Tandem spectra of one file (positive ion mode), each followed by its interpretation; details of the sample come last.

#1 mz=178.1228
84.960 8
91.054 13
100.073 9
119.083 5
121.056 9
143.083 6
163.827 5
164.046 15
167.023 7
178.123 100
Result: Ion formula probably C11H16NO+. It comes off at 106 s.

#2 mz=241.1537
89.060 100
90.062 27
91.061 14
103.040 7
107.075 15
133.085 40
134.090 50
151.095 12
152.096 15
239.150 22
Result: Ion formula probably C12H21N2O3+. This scan alone may not settle the call. It comes off at 111 s.

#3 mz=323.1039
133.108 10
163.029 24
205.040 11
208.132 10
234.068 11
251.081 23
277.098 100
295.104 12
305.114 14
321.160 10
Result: Neutral losses: CH2O2 to 277.098. Ion C18H15N2O4+, likely [M+H]+ of C18H14N2O4; structure open. This scan alone may not settle the call. It comes off at 108 s.

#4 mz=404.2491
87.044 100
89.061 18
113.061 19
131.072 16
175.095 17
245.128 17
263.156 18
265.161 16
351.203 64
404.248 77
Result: By mass alone: 87.044 C4H7O2+. No formula scored well. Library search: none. It comes off at 143 s.

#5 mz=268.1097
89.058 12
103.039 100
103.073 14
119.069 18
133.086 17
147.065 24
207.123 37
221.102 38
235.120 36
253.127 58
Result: No formula scored well. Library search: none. It comes off at 115 s.

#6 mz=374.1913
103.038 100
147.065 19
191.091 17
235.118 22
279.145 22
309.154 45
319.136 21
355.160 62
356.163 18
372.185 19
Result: By mass alone: 103.038 C4H7O3+. No formula scored well. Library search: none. It comes off at 145 s.

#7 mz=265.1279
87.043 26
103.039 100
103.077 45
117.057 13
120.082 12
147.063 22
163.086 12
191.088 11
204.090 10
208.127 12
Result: By mass alone: 103.039 C4H7O3+, 87.043 C4H7O2+. No formula scored well. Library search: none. It comes off at 132 s.

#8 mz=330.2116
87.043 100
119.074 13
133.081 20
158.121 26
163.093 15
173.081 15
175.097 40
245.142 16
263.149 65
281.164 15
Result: By mass alone: 87.043 C4H7O2+. No formula scored well. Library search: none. It comes off at 137 s.

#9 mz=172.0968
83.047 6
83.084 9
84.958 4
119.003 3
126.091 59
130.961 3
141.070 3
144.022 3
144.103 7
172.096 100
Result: Neutral losses: CO to 144.103, CH2O2 to 126.091. Ion C8H14NO3+, likely [M+H]+ of C8H13NO3; structure open. This scan alone may not settle the call. It comes off at 136 s.

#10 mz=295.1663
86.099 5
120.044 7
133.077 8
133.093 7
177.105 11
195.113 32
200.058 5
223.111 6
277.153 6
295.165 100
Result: Ion formula probably C15H23N2O4+. This scan alone may not settle the call. It comes off at 135 s.

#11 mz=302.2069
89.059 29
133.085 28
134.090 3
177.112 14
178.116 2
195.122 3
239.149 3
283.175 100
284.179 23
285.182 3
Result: Reads as magnesium adduct ion (MgC16H31O2Na+). It comes off at 130 s.

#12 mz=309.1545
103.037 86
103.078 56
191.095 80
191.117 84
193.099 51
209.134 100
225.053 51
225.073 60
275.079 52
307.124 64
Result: No formula scored well. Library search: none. It comes off at 145 s.

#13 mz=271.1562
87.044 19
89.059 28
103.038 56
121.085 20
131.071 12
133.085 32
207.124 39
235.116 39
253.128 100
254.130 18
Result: By mass alone: 121.085 C5H13O3+. No formula scored well. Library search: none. It comes off at 112 s.

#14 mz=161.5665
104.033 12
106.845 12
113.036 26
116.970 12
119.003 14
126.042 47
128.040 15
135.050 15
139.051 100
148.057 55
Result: No formula scored well. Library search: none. It comes off at 131 s.

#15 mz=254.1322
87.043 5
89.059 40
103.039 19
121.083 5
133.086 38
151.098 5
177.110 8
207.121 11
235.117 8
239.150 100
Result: By mass alone: 87.043 C4H7O2+. No formula scored well. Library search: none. It comes off at 111 s.

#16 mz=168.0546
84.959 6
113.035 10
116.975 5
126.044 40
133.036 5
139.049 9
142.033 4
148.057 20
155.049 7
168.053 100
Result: Neutral losses: C2H2O to 126.044. No formula scored well. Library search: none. It comes off at 132 s.

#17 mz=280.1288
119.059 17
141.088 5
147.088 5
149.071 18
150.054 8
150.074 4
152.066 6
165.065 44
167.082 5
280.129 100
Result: Ion formula probably C13H18N3O4+. This scan alone may not settle the call. It comes off at 139 s.
Structure candidates for C13H17N3O4 [M+H]+, most likely first: Cc1ncc(CO)c(C=NN2CCCC2C(=O)O)c1O (in silico) 10%; other 90%

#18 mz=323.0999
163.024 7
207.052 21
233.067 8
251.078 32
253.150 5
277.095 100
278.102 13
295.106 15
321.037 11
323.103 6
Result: Neutral losses: CO to 295.106, CH2O2 to 277.095. [M+H]+ of C11H19N2O7P; best candidate, uncertain: CC(C)(C)c1onc(OCP(=O)(O)O)c1CC(N)C(=O)O. This scan alone may not settle the call. It comes off at 112 s.
Structure candidates for C11H19N2O7P [M+H]+, most likely first: CC(C)(C)c1onc(OCP(=O)(O)O)c1CC(N)C(=O)O 66%; other 34%

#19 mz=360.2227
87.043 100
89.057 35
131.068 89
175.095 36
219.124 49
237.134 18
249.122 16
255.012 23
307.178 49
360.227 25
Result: By mass alone: 87.043 C4H7O2+. No formula scored well. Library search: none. It comes off at 136 s.

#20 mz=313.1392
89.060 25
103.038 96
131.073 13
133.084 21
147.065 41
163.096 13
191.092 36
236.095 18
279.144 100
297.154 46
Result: Composition C14H21N2O6+; not identified further. Another ion of the same compound would help confirm this. It comes off at 127 s.

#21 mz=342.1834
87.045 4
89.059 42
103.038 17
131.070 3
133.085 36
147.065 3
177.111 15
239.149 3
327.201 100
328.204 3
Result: Reads as magnesium adduct ion (MgC18H28N3S+). It comes off at 144 s.

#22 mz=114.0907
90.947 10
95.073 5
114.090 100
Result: Composition C6H12NO+; not identified further. This scan alone may not settle the call. It comes off at 118 s.

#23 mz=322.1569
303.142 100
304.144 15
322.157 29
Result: Ion formula probably C19H20N3O2+. This scan alone may not settle the call. It comes off at 121 s.

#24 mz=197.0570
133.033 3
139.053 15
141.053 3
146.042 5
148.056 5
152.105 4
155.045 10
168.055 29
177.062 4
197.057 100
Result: Neutral losses: C2H2O to 155.045. Ion formula probably C11H10NaO2+. Another ion of the same compound would help confirm this. It comes off at 145 s.

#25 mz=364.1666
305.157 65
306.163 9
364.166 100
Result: Ion formula probably C21H22N3O3+. This scan alone may not settle the call. It comes off at 143 s.

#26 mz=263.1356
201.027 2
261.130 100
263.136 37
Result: Ion formula probably C12H20N2NaO3+. Another ion of the same compound would help confirm this. It comes off at 112 s.

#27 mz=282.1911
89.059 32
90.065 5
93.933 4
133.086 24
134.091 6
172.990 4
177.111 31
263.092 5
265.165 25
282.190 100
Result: Main product ions: 265.165 C12H25O6+, 89.059 C4H9O2+. Ion formula probably C12H28NO6+. It comes off at 146 s.

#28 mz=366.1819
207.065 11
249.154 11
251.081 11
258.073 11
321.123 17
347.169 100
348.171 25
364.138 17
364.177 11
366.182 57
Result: Neutral losses: C2H7N to 321.123. No formula scored well. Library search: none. It comes off at 135 s.

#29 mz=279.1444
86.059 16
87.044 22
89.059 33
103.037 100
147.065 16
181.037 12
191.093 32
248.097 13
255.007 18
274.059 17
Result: Ion formula probably C12H23O7+. This scan alone may not settle the call. It comes off at 127 s.

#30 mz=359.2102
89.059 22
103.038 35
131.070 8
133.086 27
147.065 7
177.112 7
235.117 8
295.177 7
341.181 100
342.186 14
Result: Reads as magnesium adduct ion (MgC17H35O4S+). It comes off at 142 s.

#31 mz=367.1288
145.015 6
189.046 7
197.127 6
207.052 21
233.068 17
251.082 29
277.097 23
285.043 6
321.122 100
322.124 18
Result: Neutral losses: CH2O2 to 321.122. Ion formula probably C20H19N2O5+. This scan alone may not settle the call. It comes off at 131 s.

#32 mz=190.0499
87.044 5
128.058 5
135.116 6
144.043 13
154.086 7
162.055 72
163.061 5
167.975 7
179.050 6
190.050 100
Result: Neutral losses: CO to 162.055. [M+H]+ of C10H7NO3, probably Kynurenic acid, O=C(O)c1cc(=O)c2ccccc2[nH]1. This scan alone may not settle the call. It comes off at 115 s.
Structure candidates for C10H7NO3 [M+H]+, most likely first: Kynurenic acid, O=C(O)c1cc(=O)c2ccccc2[nH]1 74%; 8-hydroxy-2-quinolinecarboxylic acid, O=C(O)c1ccc2cccc(O)c2n1 5%; other 21%

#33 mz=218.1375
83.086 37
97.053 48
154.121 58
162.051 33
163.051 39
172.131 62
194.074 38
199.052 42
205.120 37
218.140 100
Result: Neutral losses: CH2O2 to 172.131, CH2O2 + H2O to 154.121. Ion formula probably C10H20NO4+. It comes off at 116 s.

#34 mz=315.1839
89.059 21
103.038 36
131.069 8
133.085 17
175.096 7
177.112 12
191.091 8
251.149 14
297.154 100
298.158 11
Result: Reads as magnesium adduct ion (MgC15H31O3S+). It comes off at 131 s.

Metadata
Organism or sample type: Homo sapiens
Acquired on: maXis
Study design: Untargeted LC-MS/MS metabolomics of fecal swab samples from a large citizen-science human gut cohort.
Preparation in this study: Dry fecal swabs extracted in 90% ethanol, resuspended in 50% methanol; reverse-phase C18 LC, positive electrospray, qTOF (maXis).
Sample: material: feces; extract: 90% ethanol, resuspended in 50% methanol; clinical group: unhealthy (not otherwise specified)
Title: AmericanGut3K dataset
Tags: Fecal
